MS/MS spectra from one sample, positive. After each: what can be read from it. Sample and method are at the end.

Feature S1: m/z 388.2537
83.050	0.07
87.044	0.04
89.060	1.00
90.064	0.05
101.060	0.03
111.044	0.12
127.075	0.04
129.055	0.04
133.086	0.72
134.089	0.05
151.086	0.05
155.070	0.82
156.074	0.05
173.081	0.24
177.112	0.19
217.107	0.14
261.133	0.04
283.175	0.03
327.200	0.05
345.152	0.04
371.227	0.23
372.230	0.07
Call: Tentatively Octaethylene glycol, OCCOCCOCCOCCOCCOCCOCCOCCO (C16H34O9, [M+NH4]+). RT = 122 s.
Peak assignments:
  83.050 C5H7O+
  89.060 C4H9O2+
  111.044 C6H7O2+
  129.055 C6H9O3+
  173.081 C8H13O4+
  177.112 C8H17O4+
  327.200 C14H31O8+ (loss of C2H7NO)
  371.227 C16H35O9+ (loss of NH3)
Candidates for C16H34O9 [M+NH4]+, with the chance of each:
  Octaethylene glycol, OCCOCCOCCOCCOCCOCCOCCOCCO (54%)
  something else (46%)

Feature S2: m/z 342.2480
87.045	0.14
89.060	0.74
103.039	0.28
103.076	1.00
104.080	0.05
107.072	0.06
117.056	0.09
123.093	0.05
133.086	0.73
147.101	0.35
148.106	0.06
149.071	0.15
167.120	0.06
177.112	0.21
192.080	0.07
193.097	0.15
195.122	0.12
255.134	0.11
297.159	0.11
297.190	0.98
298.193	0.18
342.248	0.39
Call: Likely formula C15H32O7 ([M+NH4]+, ion C15H36NO7+). This scan alone may not settle the call. RT = 124 s.
Peak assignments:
  87.045 C4H7O2+
  89.060 C4H9O2+
  103.039 C4H7O3+
  103.076 C5H11O2+
  107.072 C4H11O3+
  117.056 C5H9O3+
  147.101 C7H15O3+ (loss of C8H21NO4)
  177.112 C8H17O4+ (loss of C7H19NO3)
  195.122 C8H19O5+ (loss of C7H17NO2)
  297.190 C13H29O7+ (loss of C2H7N)
  342.248 precursor

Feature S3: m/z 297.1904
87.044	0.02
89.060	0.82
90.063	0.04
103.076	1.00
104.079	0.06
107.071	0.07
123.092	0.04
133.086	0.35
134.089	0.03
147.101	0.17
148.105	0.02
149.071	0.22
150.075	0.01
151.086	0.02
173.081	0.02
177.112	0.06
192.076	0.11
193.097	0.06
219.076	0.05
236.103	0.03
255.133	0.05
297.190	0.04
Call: Tentatively hexaethylene glycol monomethyl ether, COCCOCCOCCOCCOCCOCCO or a related isomer (C13H28O7, [M+H]+). RT = 124 s.
Peak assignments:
  89.060 C4H9O2+
  103.076 C5H11O2+ (loss of C8H18O5)
  107.071 C4H11O3+ (loss of C9H18O4)
  147.101 C7H15O3+ (loss of C6H14O4)
  177.112 C8H17O4+ (loss of C5H12O3)
  297.190 precursor
Candidates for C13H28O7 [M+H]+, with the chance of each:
  hexaethylene glycol monomethyl ether, COCCOCCOCCOCCOCCOCCO (45%)
  something else (55%)

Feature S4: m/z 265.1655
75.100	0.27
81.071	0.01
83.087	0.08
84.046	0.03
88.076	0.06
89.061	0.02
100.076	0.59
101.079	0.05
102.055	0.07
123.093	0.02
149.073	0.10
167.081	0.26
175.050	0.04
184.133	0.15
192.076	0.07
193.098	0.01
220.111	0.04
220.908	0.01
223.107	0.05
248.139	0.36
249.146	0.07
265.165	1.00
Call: Likely formula C13H20N4O2 ([M+H]+, ion C13H21N4O2+). RT = 133 s.
Peak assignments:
  83.087 C6H11+ (loss of C7H10N4O2)
  84.046 C4H6NO+ (loss of C9H15N3O)
  88.076 C4H10NO+ (loss of C9H11N3O)
  100.076 C5H10NO+ (loss of C8H11N3O)
  102.055 C4H8NO2+ (loss of C9H13N3)
  149.073 C8H9N2O+ (loss of C5H12N2O)
  167.081 C8H11N2O2+ (loss of C5H10N2)
  184.133 C10H18NO2+ (loss of C3H3N3)
  192.076 C9H10N3O2+ (loss of C4H11N)
  248.139 C13H18N3O2+ (loss of NH3)
  265.165 precursor

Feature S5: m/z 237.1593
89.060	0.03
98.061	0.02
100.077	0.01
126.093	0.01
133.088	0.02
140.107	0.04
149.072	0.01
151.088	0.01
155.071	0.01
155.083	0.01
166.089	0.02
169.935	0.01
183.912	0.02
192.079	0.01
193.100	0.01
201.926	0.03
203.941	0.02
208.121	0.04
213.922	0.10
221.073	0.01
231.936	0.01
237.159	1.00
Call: Ion formula probably C13H21N2O2+. This scan alone may not settle the call. RT = 120 s

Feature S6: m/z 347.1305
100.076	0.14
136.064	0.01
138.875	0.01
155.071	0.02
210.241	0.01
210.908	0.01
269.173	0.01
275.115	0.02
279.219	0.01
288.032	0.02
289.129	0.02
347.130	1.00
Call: Ion formula probably C13H24NaO9+. This ion alone may not settle the call. RT = 130 s

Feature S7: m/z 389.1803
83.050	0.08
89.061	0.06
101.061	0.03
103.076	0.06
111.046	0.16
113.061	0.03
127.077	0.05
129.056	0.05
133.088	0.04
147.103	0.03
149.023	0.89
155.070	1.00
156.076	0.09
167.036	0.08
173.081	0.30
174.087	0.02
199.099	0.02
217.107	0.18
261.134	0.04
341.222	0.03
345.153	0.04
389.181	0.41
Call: Tentatively 1,4,7,14,17-pentaoxacyclotricosane-8,13,18,23-tetrone, O=C1CCCCC(=O)OCCOC(=O)CCCCC(=O)OCCOCCO1 (C18H28O9, [M+H]+). RT = 134 s.
Peak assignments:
  83.050 C5H7O+
  89.061 C4H9O2+
  103.076 C5H11O2+
  111.046 C6H7O2+
  127.077 C7H11O2+
  129.056 C6H9O3+
  149.023 C8H5O3+
  173.081 C8H13O4+
  217.107 C10H17O5+ (loss of C8H12O4)
  261.134 C12H21O6+ (loss of C6H8O3)
  345.153 C16H25O8+ (loss of C2H4O)
  389.181 precursor
Candidates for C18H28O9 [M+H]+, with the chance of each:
  1,4,7,14,17-pentaoxacyclotricosane-8,13,18,23-tetrone, O=C1CCCCC(=O)OCCOC(=O)CCCCC(=O)OCCOCCO1 (65%)
  something else (35%)

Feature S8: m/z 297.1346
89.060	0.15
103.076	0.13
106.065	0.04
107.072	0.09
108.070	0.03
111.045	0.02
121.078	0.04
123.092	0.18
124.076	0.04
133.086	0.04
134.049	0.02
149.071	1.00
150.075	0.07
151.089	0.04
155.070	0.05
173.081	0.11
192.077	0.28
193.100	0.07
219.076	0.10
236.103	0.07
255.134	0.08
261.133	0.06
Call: Ion formula probably C16H17N4O2+. This ion alone may not settle the call. RT = 132 s.
Peak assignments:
  103.076 C5H11O2+ (loss of C11H6N4)
  121.078 C7H9N2+ (loss of C9H8N2O2)
  123.092 C7H11N2+ (loss of C9H6N2O2)
  149.071 C8H9N2O+ (loss of C8H8N2O)
  173.081 C9H9N4+ (loss of C7H8O2)
  192.077 C9H10N3O2+ (loss of C7H7N)

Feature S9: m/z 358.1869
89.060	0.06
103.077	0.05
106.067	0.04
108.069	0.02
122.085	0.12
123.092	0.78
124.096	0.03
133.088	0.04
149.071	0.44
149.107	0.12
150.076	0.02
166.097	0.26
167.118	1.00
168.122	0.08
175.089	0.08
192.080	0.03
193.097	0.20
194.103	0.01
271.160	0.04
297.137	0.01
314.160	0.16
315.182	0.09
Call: Likely formula C18H23N5O3 ([M+H]+, ion C18H24N5O3+). RT = 128 s.
Peak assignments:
  103.077 C5H11O2+
  123.092 C7H11N2+
  149.071 C8H9N2O+
  149.107 C9H13N2+
  166.097 C8H12N3O+ (loss of C10H12N2O2)
  167.118 C9H15N2O+ (loss of C9H9N3O2)
  193.097 C10H13N2O2+ (loss of C8H11N3O)
  314.160 C16H20N5O2+ (loss of C2H4O)
  315.182 C17H23N4O2+ (loss of HNCO)

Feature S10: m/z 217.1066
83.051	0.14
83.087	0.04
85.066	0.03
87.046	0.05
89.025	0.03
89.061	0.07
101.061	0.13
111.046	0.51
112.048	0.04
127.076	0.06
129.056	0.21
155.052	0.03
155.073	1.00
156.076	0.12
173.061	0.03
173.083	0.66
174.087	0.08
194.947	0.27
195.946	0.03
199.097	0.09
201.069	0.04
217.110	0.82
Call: Ion formula probably C10H17O5+. This scan alone may not settle the call. Some main peaks are unassigned, so the spectrum may be mixed. RT = 123 s

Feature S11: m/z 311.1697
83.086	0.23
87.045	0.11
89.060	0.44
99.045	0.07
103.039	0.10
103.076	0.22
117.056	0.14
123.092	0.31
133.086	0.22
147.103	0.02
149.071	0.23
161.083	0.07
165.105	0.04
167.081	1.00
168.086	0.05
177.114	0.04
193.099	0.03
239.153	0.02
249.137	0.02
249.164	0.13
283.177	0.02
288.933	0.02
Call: Ion formula probably C13H27O8+. Some main peaks are unassigned, so the spectrum may be mixed. RT = 125 s

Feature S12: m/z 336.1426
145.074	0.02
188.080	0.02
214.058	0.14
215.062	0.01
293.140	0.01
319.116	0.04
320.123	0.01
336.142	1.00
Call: Likely formula C16H19N5O2 ([M+Na]+, ion C16H19N5NaO2+). RT = 132 s.
Peak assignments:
  188.080 C8H11N3NaO+ (loss of C8H8N2O)
  214.058 C9H9N3NaO2+ (loss of C7H10N2)
  293.140 C15H18N4NaO+ (loss of HNCO)
  319.116 C16H16N4NaO2+ (loss of NH3)
  336.142 precursor

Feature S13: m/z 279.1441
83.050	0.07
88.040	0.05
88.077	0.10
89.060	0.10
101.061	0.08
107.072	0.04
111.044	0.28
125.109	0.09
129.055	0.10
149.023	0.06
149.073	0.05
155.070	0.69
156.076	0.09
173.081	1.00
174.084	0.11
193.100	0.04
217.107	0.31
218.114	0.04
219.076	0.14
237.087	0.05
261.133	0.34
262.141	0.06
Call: Tentatively O=C(CCCCC(=O)OCCOCCO)OCCO or a related isomer (C12H22O7, [M+H]+). Likely class: Fatty Acyls. RT = 129 s.
Peak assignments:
  83.050 C5H7O+ (loss of C7H16O6)
  89.060 C4H9O2+ (loss of C8H14O5)
  101.061 C5H9O2+ (loss of C7H14O5)
  107.072 C4H11O3+ (loss of C8H12O4)
  111.044 C6H7O2+ (loss of C6H16O5)
  129.055 C6H9O3+ (loss of C6H14O4)
  149.023 C8H5O3+ (loss of C4H18O4)
  173.081 C8H13O4+ (loss of C4H10O3)
  217.107 C10H17O5+ (loss of C2H6O2)
  261.133 C12H21O6+ (loss of H2O)
Candidates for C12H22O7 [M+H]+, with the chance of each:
  O=C(CCCCC(=O)OCCOCCO)OCCO (27%)
  6-[2-[2-(2-hydroxyethoxy)ethoxy]ethoxy]-6-oxohexanoic acid, O=C(O)CCCCC(=O)OCCOCCOCCO (3%)
  something else (70%)

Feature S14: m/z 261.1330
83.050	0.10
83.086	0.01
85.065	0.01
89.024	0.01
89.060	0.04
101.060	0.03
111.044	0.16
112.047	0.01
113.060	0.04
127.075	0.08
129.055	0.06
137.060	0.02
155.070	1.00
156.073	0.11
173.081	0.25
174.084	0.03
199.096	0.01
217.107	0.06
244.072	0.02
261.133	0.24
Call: Reads as magnesium adduct ion (MgC12H19N3O2+). RT = 128 s

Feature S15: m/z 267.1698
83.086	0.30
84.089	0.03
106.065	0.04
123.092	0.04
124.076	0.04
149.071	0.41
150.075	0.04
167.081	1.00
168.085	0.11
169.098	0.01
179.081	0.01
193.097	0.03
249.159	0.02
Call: Ion formula probably C14H23N2O3+. RT = 123 s.
Peak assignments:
  83.086 C6H11+ (loss of C8H12N2O3)
  106.065 C7H8N+ (loss of C7H15NO3)
  149.071 C8H9N2O+ (loss of C6H14O2)
  167.081 C8H11N2O2+ (loss of C6H12O)

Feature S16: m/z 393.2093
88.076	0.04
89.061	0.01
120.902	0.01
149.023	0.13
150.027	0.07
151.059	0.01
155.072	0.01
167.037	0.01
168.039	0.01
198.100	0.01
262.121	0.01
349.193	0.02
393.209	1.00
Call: Ion formula C16H34NaO9+; adduct and structure open. This ion alone may not settle the call. RT = 127 s

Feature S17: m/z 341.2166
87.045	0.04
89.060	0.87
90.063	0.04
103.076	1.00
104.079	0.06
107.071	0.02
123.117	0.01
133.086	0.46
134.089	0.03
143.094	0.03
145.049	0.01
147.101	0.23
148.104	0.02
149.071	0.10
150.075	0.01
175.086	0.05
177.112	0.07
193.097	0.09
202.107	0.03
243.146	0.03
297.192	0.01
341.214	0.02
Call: Tentatively COCCOCCOCCOCCOCCOCCOCCO or a related isomer (C15H32O8, [M+H]+). Likely class: Organooxygen compounds. RT = 132 s.
Peak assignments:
  89.060 C4H9O2+
  103.076 C5H11O2+
  147.101 C7H15O3+ (loss of C8H18O5)
  177.112 C8H17O4+ (loss of C7H16O4)
  341.214 precursor
Candidates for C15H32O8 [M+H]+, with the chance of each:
  COCCOCCOCCOCCOCCOCCOCCO (40%)
  something else (60%)

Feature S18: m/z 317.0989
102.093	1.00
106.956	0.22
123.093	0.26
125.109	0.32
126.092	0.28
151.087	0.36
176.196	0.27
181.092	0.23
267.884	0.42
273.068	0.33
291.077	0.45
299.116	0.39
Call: Small ions: 125.109 C7H13N2+, 123.093 C7H11N2+. No formula scored well. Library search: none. RT = 118 s

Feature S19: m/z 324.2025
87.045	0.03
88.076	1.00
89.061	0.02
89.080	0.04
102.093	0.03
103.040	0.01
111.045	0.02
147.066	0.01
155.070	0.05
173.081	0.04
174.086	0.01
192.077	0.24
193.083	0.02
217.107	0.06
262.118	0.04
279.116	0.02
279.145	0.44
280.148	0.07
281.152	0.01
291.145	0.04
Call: Losses from the precursor: C2H7N to 279.145. Small ions: 88.076 C4H10NO+. Ranked ion formulas (unconfirmed): C14H30NO7+ (score 0.41, explains 68%). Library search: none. RT = 118 s

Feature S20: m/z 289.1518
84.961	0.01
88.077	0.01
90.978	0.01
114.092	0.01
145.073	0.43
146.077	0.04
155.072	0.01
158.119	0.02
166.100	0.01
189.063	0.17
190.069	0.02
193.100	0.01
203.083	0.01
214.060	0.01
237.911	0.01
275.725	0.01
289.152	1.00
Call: Ion formula probably C14H22N2NaO3+. RT = 124 s.
Peak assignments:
  145.073 C7H10N2Na+ (loss of C7H12O3)
  158.119 C8H16NO2+ (loss of C6H6NNaO)
  189.063 C8H10N2NaO2+ (loss of C6H12O)
  289.152 precursor

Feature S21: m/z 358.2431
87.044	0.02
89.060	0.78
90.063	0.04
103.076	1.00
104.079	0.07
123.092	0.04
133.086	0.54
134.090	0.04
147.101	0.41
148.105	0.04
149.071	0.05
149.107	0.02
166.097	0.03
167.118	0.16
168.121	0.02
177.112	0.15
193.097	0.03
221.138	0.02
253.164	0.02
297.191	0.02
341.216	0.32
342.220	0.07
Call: [M+NH4]+ of C15H32O8, probably COCCOCCOCCOCCOCCOCCOCCO. RT = 132 s.
Peak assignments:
  89.060 C4H9O2+
  103.076 C5H11O2+
  147.101 C7H15O3+
  177.112 C8H17O4+ (loss of C7H19NO4)
  341.216 C15H33O8+ (loss of NH3)
Candidates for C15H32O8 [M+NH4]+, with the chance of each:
  COCCOCCOCCOCCOCCOCCOCCO (76%)
  something else (24%)

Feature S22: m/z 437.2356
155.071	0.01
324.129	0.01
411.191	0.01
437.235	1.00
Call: Ion formula C18H38NaO10+; adduct and structure open. This ion alone may not settle the call. RT = 134 s

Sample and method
Species: Homo sapiens
MS platform: Q Exactive
Study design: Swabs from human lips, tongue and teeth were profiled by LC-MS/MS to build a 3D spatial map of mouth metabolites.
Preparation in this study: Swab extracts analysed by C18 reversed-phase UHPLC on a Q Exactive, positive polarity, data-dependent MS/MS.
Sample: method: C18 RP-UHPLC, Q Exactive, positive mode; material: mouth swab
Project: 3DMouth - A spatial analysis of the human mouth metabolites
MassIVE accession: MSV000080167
